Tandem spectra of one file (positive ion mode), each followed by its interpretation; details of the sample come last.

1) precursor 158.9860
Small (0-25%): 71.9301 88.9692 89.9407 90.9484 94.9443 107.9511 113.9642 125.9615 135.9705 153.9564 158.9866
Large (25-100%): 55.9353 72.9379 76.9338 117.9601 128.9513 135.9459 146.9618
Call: Reads as inorganic or metal-containing ion. It comes off at 359 s.

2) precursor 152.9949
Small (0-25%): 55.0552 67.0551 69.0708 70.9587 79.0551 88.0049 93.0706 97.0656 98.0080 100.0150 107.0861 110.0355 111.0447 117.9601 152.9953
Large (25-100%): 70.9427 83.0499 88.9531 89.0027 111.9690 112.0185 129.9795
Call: Reads as inorganic or metal-containing ion. A better scan would help confirm this. It comes off at 359 s.

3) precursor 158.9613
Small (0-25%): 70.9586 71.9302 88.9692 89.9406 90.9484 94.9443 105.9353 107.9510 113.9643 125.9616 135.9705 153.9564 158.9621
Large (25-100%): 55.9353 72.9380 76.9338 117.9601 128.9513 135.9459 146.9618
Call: Reads as inorganic or metal-containing ion. It comes off at 359 s.

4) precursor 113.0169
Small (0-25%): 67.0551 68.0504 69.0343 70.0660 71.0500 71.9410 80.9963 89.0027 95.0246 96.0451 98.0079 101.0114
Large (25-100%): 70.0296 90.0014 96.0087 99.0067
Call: No confident match or formula. It comes off at 359 s.

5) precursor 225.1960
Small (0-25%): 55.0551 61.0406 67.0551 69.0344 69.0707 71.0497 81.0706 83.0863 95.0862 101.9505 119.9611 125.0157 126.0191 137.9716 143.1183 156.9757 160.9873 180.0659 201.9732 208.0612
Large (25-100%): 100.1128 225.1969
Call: [M+H]+ of C13H24N2O; probably Dicyclohexylurea, O=C(NC1CCCCC1)NC1CCCCC1 or a near isomer. It comes off at 359 s.
Possible structures for C13H24N2O [M+H]+ (probability): Dicyclohexylurea, O=C(NC1CCCCC1)NC1CCCCC1 46%; not listed 54%

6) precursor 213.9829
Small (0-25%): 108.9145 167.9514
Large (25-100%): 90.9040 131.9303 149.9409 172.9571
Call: Reads as inorganic or metal-containing ion. It comes off at 360 s.

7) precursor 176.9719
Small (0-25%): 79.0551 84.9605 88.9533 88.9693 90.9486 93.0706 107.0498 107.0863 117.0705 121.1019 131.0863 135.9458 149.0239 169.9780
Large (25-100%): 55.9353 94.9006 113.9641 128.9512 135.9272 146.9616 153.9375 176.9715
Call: Reads as inorganic or metal-containing ion. It comes off at 360 s.

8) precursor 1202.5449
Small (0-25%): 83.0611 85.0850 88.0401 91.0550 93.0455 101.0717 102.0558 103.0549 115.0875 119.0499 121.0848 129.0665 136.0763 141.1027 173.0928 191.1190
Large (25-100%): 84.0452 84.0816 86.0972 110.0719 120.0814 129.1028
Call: Small ions: 136.0763 C8H10NO+, 120.0814 C8H10N+, 110.0719 C5H8N3+, 91.0550 C7H7+, 86.0972 C5H12N+, 84.0816 C5H10N+, 84.0452 C4H6NO+, 83.0611 C4H7N2+. Commonly read as 136.0763 (tyrosine immonium), 120.0814 (phenylalanine immonium), 110.0719 (histidine immonium), though other structures fit. It comes off at 361 s.

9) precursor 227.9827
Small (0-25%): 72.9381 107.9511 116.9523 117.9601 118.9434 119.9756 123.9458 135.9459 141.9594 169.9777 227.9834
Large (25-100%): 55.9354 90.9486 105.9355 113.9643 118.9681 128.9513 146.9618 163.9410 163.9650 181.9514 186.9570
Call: Reads as inorganic or metal-containing ion. It comes off at 362 s.

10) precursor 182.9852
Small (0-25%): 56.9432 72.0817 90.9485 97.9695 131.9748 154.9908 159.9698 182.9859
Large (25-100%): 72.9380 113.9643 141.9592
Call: Reads as inorganic or metal-containing ion. It comes off at 362 s.

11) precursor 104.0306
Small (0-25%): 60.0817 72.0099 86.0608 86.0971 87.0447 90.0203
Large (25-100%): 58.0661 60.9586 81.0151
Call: No annotation. It comes off at 362 s.

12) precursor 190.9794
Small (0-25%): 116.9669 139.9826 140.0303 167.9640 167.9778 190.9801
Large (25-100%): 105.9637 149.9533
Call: Reads as inorganic or metal-containing ion. It comes off at 363 s.

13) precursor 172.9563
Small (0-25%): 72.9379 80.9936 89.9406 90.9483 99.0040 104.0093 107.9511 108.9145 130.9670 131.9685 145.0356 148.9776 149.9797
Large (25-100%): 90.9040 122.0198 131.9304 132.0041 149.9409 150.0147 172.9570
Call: Reads as inorganic or metal-containing ion. A better scan would help confirm this. It comes off at 363 s.

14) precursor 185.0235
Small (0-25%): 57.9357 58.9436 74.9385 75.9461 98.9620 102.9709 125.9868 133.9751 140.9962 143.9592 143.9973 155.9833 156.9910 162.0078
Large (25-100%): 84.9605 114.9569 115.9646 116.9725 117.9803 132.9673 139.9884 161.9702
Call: Reads as inorganic or metal-containing ion. It comes off at 364 s.

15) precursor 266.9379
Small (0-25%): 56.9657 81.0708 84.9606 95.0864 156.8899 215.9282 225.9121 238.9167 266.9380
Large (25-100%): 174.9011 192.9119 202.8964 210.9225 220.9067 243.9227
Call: Reads as inorganic or metal-containing ion. It comes off at 364 s.

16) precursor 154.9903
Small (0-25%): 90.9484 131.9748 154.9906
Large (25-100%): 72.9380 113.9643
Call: Reads as inorganic or metal-containing ion. It comes off at 365 s.

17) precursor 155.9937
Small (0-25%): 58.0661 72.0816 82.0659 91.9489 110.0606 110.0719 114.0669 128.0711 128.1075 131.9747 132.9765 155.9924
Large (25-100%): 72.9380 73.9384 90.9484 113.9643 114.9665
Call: Reads as inorganic or metal-containing ion. It comes off at 365 s.

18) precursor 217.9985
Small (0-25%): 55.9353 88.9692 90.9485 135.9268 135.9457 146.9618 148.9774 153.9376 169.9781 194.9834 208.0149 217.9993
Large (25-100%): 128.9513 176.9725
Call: Reads as inorganic or metal-containing ion. It comes off at 366 s.

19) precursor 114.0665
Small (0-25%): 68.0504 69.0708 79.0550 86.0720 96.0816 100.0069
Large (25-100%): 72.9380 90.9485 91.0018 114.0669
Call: Tentative composition C4H8N3O+. It comes off at 366 s.

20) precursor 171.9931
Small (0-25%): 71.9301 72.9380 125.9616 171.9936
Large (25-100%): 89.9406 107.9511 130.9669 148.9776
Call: Reads as inorganic or metal-containing ion. It comes off at 366 s.

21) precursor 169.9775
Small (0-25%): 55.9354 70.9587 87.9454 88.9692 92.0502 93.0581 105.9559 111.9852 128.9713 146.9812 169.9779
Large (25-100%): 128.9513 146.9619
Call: Reads as inorganic or metal-containing ion. It comes off at 366 s.

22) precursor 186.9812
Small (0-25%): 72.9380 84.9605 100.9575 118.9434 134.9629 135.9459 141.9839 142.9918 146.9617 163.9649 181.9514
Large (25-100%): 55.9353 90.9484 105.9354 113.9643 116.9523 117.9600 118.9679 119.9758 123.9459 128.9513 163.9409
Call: Reads as inorganic or metal-containing ion. It comes off at 367 s.

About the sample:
Source: Mus musculus
Instrument: Q Exactive Plus
Latitude and longitude as deposited: 35.19 N, 97.44 W
Material: lung tissue
Treatment: influenza A virus infection
Extract: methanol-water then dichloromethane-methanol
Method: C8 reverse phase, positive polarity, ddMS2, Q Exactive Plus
Health: influenza
Study: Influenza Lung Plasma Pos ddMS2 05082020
